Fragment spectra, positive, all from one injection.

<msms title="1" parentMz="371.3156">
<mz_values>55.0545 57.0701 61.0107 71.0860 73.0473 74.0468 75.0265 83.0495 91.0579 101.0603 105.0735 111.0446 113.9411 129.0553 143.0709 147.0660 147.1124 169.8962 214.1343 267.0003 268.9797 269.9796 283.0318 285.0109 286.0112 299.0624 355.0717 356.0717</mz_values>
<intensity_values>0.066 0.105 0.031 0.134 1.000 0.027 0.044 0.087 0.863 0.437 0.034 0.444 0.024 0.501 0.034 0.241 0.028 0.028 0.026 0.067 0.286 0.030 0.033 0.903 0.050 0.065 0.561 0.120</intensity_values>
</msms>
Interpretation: Ion formula C22H43O4+; adduct and structure open. Some main peaks are unassigned, so the spectrum may be mixed. The spectrum may be mixed. tR 519 s. Collision energy 35.

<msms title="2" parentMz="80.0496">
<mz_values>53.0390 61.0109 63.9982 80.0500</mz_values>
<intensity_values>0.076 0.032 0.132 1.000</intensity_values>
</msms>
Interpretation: Ion formula probably C5H6N+. tR 519 s. Collision energy 35.

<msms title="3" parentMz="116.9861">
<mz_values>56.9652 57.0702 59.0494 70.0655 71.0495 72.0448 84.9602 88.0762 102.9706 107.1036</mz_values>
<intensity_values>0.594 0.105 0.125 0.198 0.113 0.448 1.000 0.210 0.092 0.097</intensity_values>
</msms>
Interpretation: Likely inorganic or metal-containing ion. A better scan would help confirm this. Estimated probability 0.78. tR 520 s. Collision energy 35.

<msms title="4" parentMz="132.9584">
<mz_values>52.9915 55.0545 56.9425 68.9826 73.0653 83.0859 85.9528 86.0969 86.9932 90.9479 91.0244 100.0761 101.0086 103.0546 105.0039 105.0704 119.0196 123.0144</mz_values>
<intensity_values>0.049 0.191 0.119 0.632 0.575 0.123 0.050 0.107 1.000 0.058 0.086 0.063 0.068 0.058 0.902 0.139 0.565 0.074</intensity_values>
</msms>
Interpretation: No annotation. tR 521 s. Collision energy 35.

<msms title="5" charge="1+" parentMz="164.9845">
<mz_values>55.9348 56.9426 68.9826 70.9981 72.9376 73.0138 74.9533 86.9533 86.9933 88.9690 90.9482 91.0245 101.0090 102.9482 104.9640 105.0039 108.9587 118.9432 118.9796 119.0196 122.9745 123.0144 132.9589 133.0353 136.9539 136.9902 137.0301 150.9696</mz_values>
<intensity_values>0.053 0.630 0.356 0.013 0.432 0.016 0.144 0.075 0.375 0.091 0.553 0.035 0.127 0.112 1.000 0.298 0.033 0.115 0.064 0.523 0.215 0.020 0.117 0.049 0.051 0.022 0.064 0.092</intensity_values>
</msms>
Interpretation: Likely inorganic or metal-containing ion. Estimated probability 0.80. tR 521 s. Collision energy 35.

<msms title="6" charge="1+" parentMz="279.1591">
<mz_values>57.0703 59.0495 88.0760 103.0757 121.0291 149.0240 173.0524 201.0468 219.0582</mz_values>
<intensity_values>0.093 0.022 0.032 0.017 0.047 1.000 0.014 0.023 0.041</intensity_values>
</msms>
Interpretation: [M+H]+ of C16H22O4; probably Dibutyl phthalate, CCCCOC(=O)c1ccccc1C(=O)OCCCC or a near isomer. Estimated probability 0.82. tR 521 s. Collision energy 35.
Structure candidates for C16H22O4 [M+H]+, most likely first: Dibutyl phthalate, CCCCOC(=O)c1ccccc1C(=O)OCCCC (82%); Diisobutyl phthalate, CC(C)COC(=O)c1ccccc1C(=O)OCC(C)C (6%); something else (12%)
Peaks: m/z 57.0703 C4H9+; m/z 121.0291 C7H5O2+; m/z 149.0240 C8H5O3+

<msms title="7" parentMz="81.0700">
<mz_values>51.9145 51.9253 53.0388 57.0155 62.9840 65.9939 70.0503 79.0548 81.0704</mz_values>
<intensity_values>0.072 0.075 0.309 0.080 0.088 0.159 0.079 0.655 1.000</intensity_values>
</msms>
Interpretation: Ion formula C6H9+; adduct and structure open. A better scan would help confirm this. tR 521 s. Collision energy 35.

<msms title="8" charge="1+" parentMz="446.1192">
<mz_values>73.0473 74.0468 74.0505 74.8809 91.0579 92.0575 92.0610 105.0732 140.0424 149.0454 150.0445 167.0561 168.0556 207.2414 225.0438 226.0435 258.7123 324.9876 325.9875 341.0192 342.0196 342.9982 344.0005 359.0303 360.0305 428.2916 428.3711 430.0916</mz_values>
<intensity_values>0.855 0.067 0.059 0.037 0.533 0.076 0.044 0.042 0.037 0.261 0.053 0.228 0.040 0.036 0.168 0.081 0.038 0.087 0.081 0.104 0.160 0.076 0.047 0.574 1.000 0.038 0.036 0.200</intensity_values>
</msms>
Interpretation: Likely siloxane background ion. Estimated probability 0.95. tR 522 s. Collision energy 35.

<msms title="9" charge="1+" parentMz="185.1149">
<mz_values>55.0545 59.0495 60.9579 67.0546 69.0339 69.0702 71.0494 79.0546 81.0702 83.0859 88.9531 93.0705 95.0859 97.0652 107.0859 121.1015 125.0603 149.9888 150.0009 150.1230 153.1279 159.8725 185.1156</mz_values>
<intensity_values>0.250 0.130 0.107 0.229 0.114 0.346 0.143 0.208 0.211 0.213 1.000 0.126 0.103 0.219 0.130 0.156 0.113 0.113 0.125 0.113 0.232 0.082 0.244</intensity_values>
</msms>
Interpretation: Ion formula probably C8H18NaO3+. Estimated probability 0.64. tR 522 s. Collision energy 35.
Peaks: m/z 55.0545 C4H7+; m/z 59.0495 C3H7O+; m/z 67.0546 C5H7+; m/z 69.0339 C4H5O+; m/z 69.0702 C5H9+; m/z 71.0494 C4H7O+; m/z 79.0546 C6H7+; m/z 81.0702 C6H9+; m/z 83.0859 C6H11+; m/z 93.0705 C7H9+ (CH9NaO3 lost); m/z 95.0859 C7H11+ (CH7NaO3 lost); m/z 97.0652 C6H9O+ (C2H9NaO2 lost); m/z 107.0859 C8H11+ (H7NaO3 lost); m/z 185.1156 C8H18NaO3+ (precursor)

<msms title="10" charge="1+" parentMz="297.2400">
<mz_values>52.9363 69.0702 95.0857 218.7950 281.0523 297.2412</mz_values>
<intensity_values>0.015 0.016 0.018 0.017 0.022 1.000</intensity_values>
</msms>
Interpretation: Ion formula C16H34NaO3+; adduct and structure open. Another ion of the same compound would help confirm this. tR 524 s. Collision energy 35.

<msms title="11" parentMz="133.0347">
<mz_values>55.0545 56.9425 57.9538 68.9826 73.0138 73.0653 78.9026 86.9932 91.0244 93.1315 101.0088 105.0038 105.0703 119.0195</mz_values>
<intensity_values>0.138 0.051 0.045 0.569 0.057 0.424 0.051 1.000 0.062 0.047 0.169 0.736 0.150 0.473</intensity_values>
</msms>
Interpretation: Probably not a sample metabolite as such: magnesium adduct ion, MgC3H9O4+. Estimated probability 0.97. The spectrum may be mixed. tR 525 s. Collision energy 35.

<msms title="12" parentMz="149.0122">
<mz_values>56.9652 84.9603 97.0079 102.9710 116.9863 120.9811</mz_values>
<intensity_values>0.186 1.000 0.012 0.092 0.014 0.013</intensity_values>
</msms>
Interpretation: Probably not a sample metabolite as such: calcium adduct ion, CaC3H9O4+. Estimated probability 0.96. tR 525 s. Collision energy 35.

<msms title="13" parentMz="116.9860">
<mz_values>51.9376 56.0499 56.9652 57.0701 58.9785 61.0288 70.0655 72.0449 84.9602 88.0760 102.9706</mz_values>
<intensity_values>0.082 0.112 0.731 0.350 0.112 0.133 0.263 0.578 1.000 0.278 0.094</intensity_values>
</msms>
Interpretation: Likely inorganic or metal-containing ion. A better scan would help confirm this. Estimated probability 0.78. tR 526 s. Collision energy 35.

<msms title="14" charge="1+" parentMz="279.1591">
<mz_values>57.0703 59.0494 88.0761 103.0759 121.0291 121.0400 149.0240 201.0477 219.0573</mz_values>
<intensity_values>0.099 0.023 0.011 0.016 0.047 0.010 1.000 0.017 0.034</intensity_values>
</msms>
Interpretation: [M+H]+ of C16H22O4; probably Dibutyl phthalate, CCCCOC(=O)c1ccccc1C(=O)OCCCC or a near isomer. Estimated probability 0.82. tR 526 s. Collision energy 35.
Structure candidates for C16H22O4 [M+H]+, most likely first: Dibutyl phthalate, CCCCOC(=O)c1ccccc1C(=O)OCCCC (82%); Diisobutyl phthalate, CC(C)COC(=O)c1ccccc1C(=O)OCC(C)C (6%); something else (12%)
Peaks: m/z 57.0703 C4H9+; m/z 121.0291 C7H5O2+; m/z 149.0240 C8H5O3+

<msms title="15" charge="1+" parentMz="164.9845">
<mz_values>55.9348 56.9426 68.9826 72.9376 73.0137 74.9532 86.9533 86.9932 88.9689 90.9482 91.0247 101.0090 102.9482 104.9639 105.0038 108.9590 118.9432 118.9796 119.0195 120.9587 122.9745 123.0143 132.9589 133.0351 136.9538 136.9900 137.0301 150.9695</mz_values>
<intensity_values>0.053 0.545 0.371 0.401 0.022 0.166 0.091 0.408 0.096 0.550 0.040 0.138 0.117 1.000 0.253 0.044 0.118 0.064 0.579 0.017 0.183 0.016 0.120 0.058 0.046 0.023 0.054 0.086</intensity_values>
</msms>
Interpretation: Likely inorganic or metal-containing ion. Estimated probability 0.80. tR 527 s. Collision energy 35.

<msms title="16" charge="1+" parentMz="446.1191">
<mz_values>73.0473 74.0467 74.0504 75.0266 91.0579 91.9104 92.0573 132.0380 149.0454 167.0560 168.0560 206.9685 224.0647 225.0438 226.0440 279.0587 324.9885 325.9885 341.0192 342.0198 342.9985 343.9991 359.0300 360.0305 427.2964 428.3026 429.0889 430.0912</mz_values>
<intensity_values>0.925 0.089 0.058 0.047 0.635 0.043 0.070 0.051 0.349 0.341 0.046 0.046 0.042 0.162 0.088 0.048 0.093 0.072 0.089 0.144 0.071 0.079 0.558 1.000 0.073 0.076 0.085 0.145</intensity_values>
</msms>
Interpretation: Likely siloxane background ion. Estimated probability 0.95. tR 527 s. Collision energy 35.

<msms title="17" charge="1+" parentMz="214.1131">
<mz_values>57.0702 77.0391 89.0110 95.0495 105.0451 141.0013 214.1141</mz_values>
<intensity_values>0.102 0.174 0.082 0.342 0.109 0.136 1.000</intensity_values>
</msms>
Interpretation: Unassigned. tR 528 s. Collision energy 35.

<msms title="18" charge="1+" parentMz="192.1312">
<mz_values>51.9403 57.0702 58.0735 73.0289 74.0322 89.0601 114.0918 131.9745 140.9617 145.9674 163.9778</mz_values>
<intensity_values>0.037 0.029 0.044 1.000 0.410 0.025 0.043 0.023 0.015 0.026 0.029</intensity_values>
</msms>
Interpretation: Likely formula C9H18O4 ([M+H]+, ion C9H19O4+). What was isolated is the M+1 isotope of that ion. Estimated probability 0.88. tR 528 s. Collision energy 35.

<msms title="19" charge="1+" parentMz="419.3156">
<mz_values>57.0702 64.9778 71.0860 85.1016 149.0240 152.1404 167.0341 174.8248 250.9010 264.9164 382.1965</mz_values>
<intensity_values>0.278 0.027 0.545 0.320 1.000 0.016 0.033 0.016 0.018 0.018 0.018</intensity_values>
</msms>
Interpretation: Ranked ion formulas (unconfirmed): C26H43O4+ (score 0.89, explains 74%). Top candidate: [M+H]+ of C26H42O4. Assuming C26H43O4+: peaks explained: 149.0240 C8H5O3+, 85.1016 C6H13+, 71.0860 C5H11+, 57.0702 C4H9+. tR 528 s. Collision energy 35.

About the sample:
Source: Vibrio cholerae
MS platform: Thermo Fusion Orbitrap
Method: rp pos
Material: bacterial cells
Genotype: wild type
Strain: N16961 background
Sample: sample source: Bacterial origin
Study: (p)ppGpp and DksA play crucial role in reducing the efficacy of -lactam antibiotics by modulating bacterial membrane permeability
